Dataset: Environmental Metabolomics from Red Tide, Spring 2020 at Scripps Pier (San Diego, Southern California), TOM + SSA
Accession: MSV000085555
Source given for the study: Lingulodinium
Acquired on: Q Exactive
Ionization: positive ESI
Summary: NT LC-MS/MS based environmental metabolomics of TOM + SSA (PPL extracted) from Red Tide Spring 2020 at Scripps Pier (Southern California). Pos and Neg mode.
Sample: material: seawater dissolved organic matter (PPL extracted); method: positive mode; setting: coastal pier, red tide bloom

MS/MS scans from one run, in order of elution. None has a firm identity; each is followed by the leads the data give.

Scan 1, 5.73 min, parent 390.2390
217.1355[100] 243.1703[93][C12H23N2O3+] 86.0970[91][C5H12N+]
169.1335[71][C9H17N2O+] 120.0810[65] 146.1175[42][C7H16NO2+]
245.1296[37][C14H17N2O2+] 277.1563[23] 104.0532[22]
130.0863[19][C6H12NO2+]
Assignment: Ion C21H32N3O4+, likely [M+H]+ of C21H31N3O4; structure open. A better scan would help confirm this. (p = 0.87)

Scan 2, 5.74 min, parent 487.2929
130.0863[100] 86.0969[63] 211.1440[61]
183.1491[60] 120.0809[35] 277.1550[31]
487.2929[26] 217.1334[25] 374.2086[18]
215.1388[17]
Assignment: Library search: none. Formula: undetermined. Small ions: 130.0863 C6H12NO2+, 86.0969 C5H12N+. Commonly read as 86.0969 (leucine or isoleucine immonium), though other structures fit.

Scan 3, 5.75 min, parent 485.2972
130.0864[100][C6H12NO2+] 215.1390[94][C10H19N2O3+] 86.0970[72][C5H12N+]
243.1337[58][C11H19N2O4+] 243.1702[31][C12H23N2O3+] 120.0810[31]
199.1077[12][C9H15N2O3+] 180.1019[11][C10H14NO2+] 183.1131[11][C9H15N2O2+]
227.1026[11][C10H15N2O4+]
Assignment: Ion C23H41N4O7+, likely [M+H]+ of C23H40N4O7; structure open. (p = 0.81)

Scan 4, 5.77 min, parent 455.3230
130.0863[100][C6H12NO2+] 86.0969[64][C5H12N+] 213.1596[41][C11H21N2O2+]
243.1702[39][C12H23N2O3+] 185.1648[38][C10H21N2O+] 169.1334[31][C9H17N2O+]
183.1491[26][C10H19N2O+] 197.1284[25][C10H17N2O2+] 211.1440[25][C11H19N2O2+]
120.0810[15]
Assignment: Ion C23H43N4O5+, likely [M+H]+ of C23H42N4O5; structure open. (p = 0.83)

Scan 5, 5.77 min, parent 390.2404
86.0970[100][C5H12N+] 217.1358[94] 169.1335[77][C9H17N2O+]
243.1703[76][C12H23N2O3+] 120.0810[63] 146.1176[40][C7H16NO2+]
245.1301[35] 130.0864[28][C6H12NO2+] 104.0533[23][C4H10NS+]
277.1566[22]
Assignment: Tentative composition C18H36N3O4S+. A better scan would help confirm this. (p = 0.66)

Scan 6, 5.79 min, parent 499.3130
130.0864[100][C6H12NO2+] 229.1546[76][C11H21N2O3+] 257.1494[72][C12H21N2O4+]
86.0970[63][C5H12N+] 243.1703[44][C12H23N2O3+] 213.1233[38][C10H17N2O3+]
116.0709[35][C5H10NO2+] 499.3159[33][C24H43N4O7+ (precursor)] 211.1441[33][C11H19N2O2+]
241.1182[31][C11H17N2O4+]
Assignment: Tentative composition C24H43N4O7+. (p = 0.65)

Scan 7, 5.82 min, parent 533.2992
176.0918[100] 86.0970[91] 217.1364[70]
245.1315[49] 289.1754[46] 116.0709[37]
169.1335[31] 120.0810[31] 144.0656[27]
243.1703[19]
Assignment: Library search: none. Formula: undetermined. Small ions: 169.1335 C9H17N2O+, 144.0656 C6H10NO3+, 116.0709 C5H10NO2+, 86.0970 C5H12N+. Commonly read as 86.0970 (leucine or isoleucine immonium), though other structures fit.

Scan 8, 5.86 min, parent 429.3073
86.0970[100][C5H12N+] 146.1176[21][C7H16NO2+] 199.1806[15][C11H23N2O+]
143.1180[10][C7H15N2O+] 171.1129[9][C8H15N2O2+] 203.1391[8][C9H19N2O3+]
227.1754[6][C12H23N2O2+] 284.1970[6][C14H26N3O3+] 259.2016[5][C13H27N2O3+]
120.0811[4]
Assignment: Ion C21H41N4O5+, likely [M+H]+ of C21H40N4O5; structure open. (p = 0.85)

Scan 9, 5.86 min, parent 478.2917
478.2916[100][C25H40N3O6+ (precursor)] 460.2807[45][C25H38N3O5+] 102.0666[11][C3H8N3O+]
86.0970[6][C5H12N+] 120.0810[4] 84.0562[2][C3H6N3+]
180.1018[2][C10H14NO2+] 173.0961[2] 171.1491[2]
199.1443[2]
Assignment: Tentative composition C25H40N3O6+. (p = 0.72)

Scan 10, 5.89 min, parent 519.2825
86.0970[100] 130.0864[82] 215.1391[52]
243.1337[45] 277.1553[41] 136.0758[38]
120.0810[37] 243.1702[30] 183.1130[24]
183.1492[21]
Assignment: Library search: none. Formula: undetermined. Small ions: 136.0758 C8H10NO+, 130.0864 C6H12NO2+, 86.0970 C5H12N+. Commonly read as 136.0758 (tyrosine immonium), 86.0970 (leucine or isoleucine immonium), though other structures fit.

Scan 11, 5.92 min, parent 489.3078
130.0864[100][C6H12NO2+] 86.0970[54][C5H12N+] 120.0810[44]
261.1598[36][C15H21N2O2+] 233.1648[34][C14H21N2O+] 277.1559[23][C15H21N2O3+]
185.1649[18][C10H21N2O+] 213.1598[16][C11H21N2O2+] 164.0740[16]
243.1703[15][C12H23N2O3+]
Assignment: Ion C26H41N4O5+, likely [M+H]+ of C26H40N4O5; structure open. A better scan would help confirm this. (p = 0.79)

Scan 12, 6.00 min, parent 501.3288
86.0970[100][C5H12N+] 257.1496[74][C12H21N2O4+] 229.1548[59][C11H21N2O3+]
116.0709[58][C5H10NO2+] 271.1653[57][C13H23N2O4+] 146.1176[32][C7H16NO2+]
185.1650[28][C10H21N2O+] 245.1861[26][C12H25N2O3+] 197.1287[26][C10H17N2O2+]
84.0450[19][C4H6NO+]
Assignment: Ion C24H45N4O7+, likely [M+H]+ of C24H44N4O7; structure open. (p = 0.82)

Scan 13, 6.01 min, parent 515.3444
86.0970[100][C5H12N+] 176.0918[90][C7H14NO4+] 199.1805[54][C11H23N2O+]
227.1753[52][C12H23N2O2+] 289.1757[49][C13H25N2O5+] 144.0656[23][C6H10NO3+]
116.0709[14][C5H10NO2+] 84.0450[9][C4H6NO+] 158.0812[6][C7H12NO3+]
340.2595[6][C18H34N3O3+]
Assignment: Ion C25H47N4O7+, likely [M+H]+ of C25H46N4O7; structure open. (p = 0.82)

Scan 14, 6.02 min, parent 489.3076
130.0864[100][C6H12NO2+] 86.0970[55][C5H12N+] 120.0810[42]
277.1553[39][C15H21N2O3+] 185.1649[27][C10H21N2O+] 213.1597[24][C11H21N2O2+]
233.1648[22][C14H21N2O+] 261.1598[21][C15H21N2O2+] 169.1335[19][C9H17N2O+]
164.0739[14]
Assignment: Ion C26H41N4O5+, likely [M+H]+ of C26H40N4O5; structure open. A better scan would help confirm this. (p = 0.86)

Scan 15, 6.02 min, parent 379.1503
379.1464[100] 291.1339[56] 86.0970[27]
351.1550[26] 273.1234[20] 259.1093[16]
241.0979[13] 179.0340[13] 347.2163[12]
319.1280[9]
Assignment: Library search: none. Formula candidates: C18H23N2O7+ (score 0.14, explains 69%). Small ions: 86.0970 C5H12N+. Commonly read as 86.0970 (leucine or isoleucine immonium), though other structures fit.

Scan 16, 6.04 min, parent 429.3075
86.0970[100][C5H12N+] 146.1176[24][C7H16NO2+] 171.1129[10][C8H15N2O2+]
259.2016[9][C13H27N2O3+] 284.1969[8][C14H26N3O3+] 143.1180[8][C7H15N2O+]
239.1754[5][C13H23N2O2+]
Assignment: Ion C21H41N4O5+, likely [M+H]+ of C21H40N4O5; structure open. (p = 0.84)

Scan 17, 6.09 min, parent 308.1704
101.0601[100][C5H9O2+] 119.0705[92][C5H11O3+] 87.0446[78][C4H7O2+]
155.0702[38][C8H11O3+] 205.1070[29][C9H17O5+] 173.0809[25][C8H13O4+]
187.0965[11][C9H15O4+] 191.0914[7][C8H15O5+] 105.0550[5][C4H9O3+]
259.1174[4]
Assignment: Tentatively COC(=O)CC(C)OC(=O)CC(C)OC(=O)CC(C)O (C13H22O7, [M+NH4]+). (p = 0.51).
Structure candidates for C13H22O7 [M+NH4]+, most likely first: COC(=O)CC(C)OC(=O)CC(C)OC(=O)CC(C)O 0.51; none of these 0.49

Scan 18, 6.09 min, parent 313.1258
313.1257[100][C13H22NaO7+ (precursor)] 209.0785[37][C9H14NaO4+] 213.0734[20][C8H14NaO5+]
149.0962[3][C10H13O+] 127.0369[3][C4H8NaO3+] 86.0970[1]
137.0962[1] 120.0811[1] 93.0704[1]
105.0704[1]
Assignment: Ion C13H22NaO7+, likely [M+Na]+ of C13H22O7; structure open. (p = 0.88).
Structure candidates for C13H22O7 [M+Na]+, most likely first: COC(=O)CC(C)OC(=O)CC(C)OC(=O)CC(C)O 0.10; none of these 0.90

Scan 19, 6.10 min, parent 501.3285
86.0970[100][C5H12N+] 257.1495[88][C12H21N2O4+] 229.1547[85][C11H21N2O3+]
116.0709[53][C5H10NO2+] 146.1176[49][C7H16NO2+] 245.1860[40][C12H25N2O3+]
197.1285[33][C10H17N2O2+] 271.1652[27][C13H23N2O4+] 215.1391[27][C10H19N2O3+]
243.1339[19][C11H19N2O4+]
Assignment: Ion C24H45N4O7+, likely [M+H]+ of C24H44N4O7; structure open. (p = 0.82)

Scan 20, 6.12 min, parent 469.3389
130.0864[100][C6H12NO2+] 86.0970[68][C5H12N+] 243.1703[51][C12H23N2O3+]
199.1805[48][C11H23N2O+] 227.1754[44][C12H23N2O2+] 184.1697[12][C11H22NO+]
170.1540[12][C10H20NO+] 340.2595[6][C18H34N3O3+] 146.1177[5][C7H16NO2+]
255.2430[4][C15H31N2O+]
Assignment: Ion C24H45N4O5+, likely [M+H]+ of C24H44N4O5; structure open. (p = 0.75)

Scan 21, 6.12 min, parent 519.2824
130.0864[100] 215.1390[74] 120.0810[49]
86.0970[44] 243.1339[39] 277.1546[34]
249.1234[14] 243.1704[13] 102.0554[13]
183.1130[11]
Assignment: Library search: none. Formula: undetermined. Small ions: 130.0864 C6H12NO2+, 102.0554 C4H8NO2+, 86.0970 C5H12N+. Commonly read as 86.0970 (leucine or isoleucine immonium), though other structures fit.

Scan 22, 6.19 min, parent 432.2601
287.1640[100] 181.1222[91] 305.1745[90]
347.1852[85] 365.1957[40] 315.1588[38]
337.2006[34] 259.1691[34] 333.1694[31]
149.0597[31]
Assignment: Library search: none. Formula candidates: C21H38NO8+ (score 0.12, explains 85%).

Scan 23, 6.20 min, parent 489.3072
130.0864[100][C6H12NO2+] 86.0970[55][C5H12N+] 120.0810[49]
277.1551[31][C15H21N2O3+] 185.1649[23][C10H21N2O+] 183.1492[22][C10H19N2O+]
219.1492[21][C13H19N2O+] 169.1336[21][C9H17N2O+] 211.1441[21][C11H19N2O2+]
213.1598[20][C11H21N2O2+]
Assignment: Ion C26H41N4O5+, likely [M+H]+ of C26H40N4O5; structure open. Class: Polypeptides. A better scan would help confirm this. (p = 0.84)

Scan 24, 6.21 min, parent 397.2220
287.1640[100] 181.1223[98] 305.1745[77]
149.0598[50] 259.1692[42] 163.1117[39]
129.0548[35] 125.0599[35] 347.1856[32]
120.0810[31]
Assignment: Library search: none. Formula: undetermined. Small ions: 163.1117 C11H15O+, 129.0548 C6H9O3+, 125.0599 C7H9O2+.

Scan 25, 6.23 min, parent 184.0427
152.0164[100][C7H6NOS+] 184.0426[57][C8H10NO2S+ (precursor)] 142.0322[10][C6H8NOS+]
124.0217[4] 82.9955[2]
Assignment: Likely methyl (E)-3-(2-methyl-1,3-thiazol-4-yl)prop-2-enoate, COC(=O)C=Cc1csc(C)n1 (C8H9NO2S, [M+H]+). Class: Azoles. (p = 0.77).
Structure candidates for C8H9NO2S [M+H]+, most likely first: methyl (E)-3-(2-methyl-1,3-thiazol-4-yl)prop-2-enoate, COC(=O)C=Cc1csc(C)n1 0.77; none of these 0.23

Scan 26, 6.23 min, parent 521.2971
86.0970[100][C5H12N+] 229.1183[84][C10H17N2O4+] 180.1019[58][C10H14NO2+]
120.0810[47] 169.0972[45][C8H13N2O2+] 201.1234[41][C9H17N2O3+]
243.1339[39][C11H19N2O4+] 215.1390[39][C10H19N2O3+] 183.1129[23][C9H15N2O2+]
293.1857[17][C16H25N2O3+]
Assignment: Ion C26H41N4O7+, likely [M+H]+ of C26H40N4O7; structure open. (p = 0.81)

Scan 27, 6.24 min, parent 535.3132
86.0970[100][C5H12N+] 120.0810[78] 116.0709[57][C5H10NO2+]
305.1496[46][C16H21N2O4+] 162.0762[28][C6H12NO4+] 185.1649[25][C10H21N2O+]
271.1653[24][C13H23N2O4+] 180.1020[24][C10H14NO2+] 257.1495[21][C12H21N2O4+]
84.0450[20][C4H6NO+]
Assignment: Ion C27H43N4O7+, likely [M+H]+ of C27H42N4O7; structure open. A better scan would help confirm this. (p = 0.76)

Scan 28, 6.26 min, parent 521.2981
86.0970[100][C5H12N+] 229.1183[86][C10H17N2O4+] 180.1019[65][C10H14NO2+]
201.1234[50][C9H17N2O3+] 120.0810[49] 215.1391[45][C10H19N2O3+]
243.1340[43][C11H19N2O4+] 169.0972[41][C8H13N2O2+] 293.1859[19][C16H25N2O3+]
183.1130[19][C9H15N2O2+]
Assignment: Ion C26H41N4O7+, likely [M+H]+ of C26H40N4O7; structure open. (p = 0.81)

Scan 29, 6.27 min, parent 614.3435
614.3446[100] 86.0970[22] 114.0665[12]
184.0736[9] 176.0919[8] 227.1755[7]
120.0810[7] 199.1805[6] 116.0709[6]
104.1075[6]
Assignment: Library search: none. Formula candidates: C33H48N3O8+ (score 0.73, explains 100%). Top candidate: [M+H]+ of C33H47N3O8. Under C33H48N3O8+: peaks explained: 227.1755 C12H23N2O2+, 199.1805 C11H23N2O+, 176.0919 C7H14NO4+, 116.0709 C5H10NO2+, 114.0665 C4H8N3O+, 104.1075 C5H14NO+, 86.0970 C5H12N+.

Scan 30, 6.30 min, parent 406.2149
86.0969[100][C5H12N+] 199.1803[54][C11H23N2O+] 180.1017[40][C10H14NO2+]
120.0809[31] 227.1751[16][C12H23N2O2+] 406.2145[13][C21H32N3O3S+ (precursor)]
293.1855[4] 152.0705[3]
Assignment: Tentative composition C21H32N3O3S+. Another ion of the same compound would help confirm this. (p = 0.78)

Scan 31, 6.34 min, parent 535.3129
86.0970[100][C5H12N+] 120.0810[56] 180.1019[53][C10H14NO2+]
257.1494[39][C12H21N2O4+] 116.0709[36][C5H10NO2+] 229.1546[34][C11H21N2O3+]
199.1805[30][C11H23N2O+] 309.1447[25][C15H21N2O5+] 227.1753[19][C12H23N2O2+]
305.1494[16][C16H21N2O4+]
Assignment: Ion C27H43N4O7+, likely [M+H]+ of C27H42N4O7; structure open. (p = 0.79)

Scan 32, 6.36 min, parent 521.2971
86.0970[100][C5H12N+] 229.1185[69][C10H17N2O4+] 120.0810[66]
180.1020[62][C10H14NO2+] 215.1391[62][C10H19N2O3+] 201.1232[56][C9H17N2O3+]
243.1340[36][C11H19N2O4+] 169.0972[30][C8H13N2O2+] 130.0864[30][C6H12NO2+]
217.0977[19][C12H13N2O2+]
Assignment: Ion C26H41N4O7+, likely [M+H]+ of C26H40N4O7; structure open. (p = 0.82)

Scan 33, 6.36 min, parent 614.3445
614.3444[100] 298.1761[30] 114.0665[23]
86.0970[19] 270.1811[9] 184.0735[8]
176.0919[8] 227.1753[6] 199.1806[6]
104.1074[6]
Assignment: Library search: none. Formula candidates: C34H44N7O4+ (score 0.10, explains 97%). Small ions: 114.0665 C4H8N3O+, 104.1074 C5H14NO+, 86.0970 C5H12N+. Commonly read as 104.1074 (choline), though other structures fit.

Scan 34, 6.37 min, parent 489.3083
86.0970[100][C5H12N+] 217.1352[80] 120.0810[63]
245.1302[57] 169.1335[49][C9H17N2O+] 146.1176[46][C7H16NO2+]
104.0533[32] 197.1285[25][C10H17N2O2+] 185.1649[25][C10H21N2O+]
203.1213[24]
Assignment: Tentative composition C26H41N4O5+. (p = 0.64)
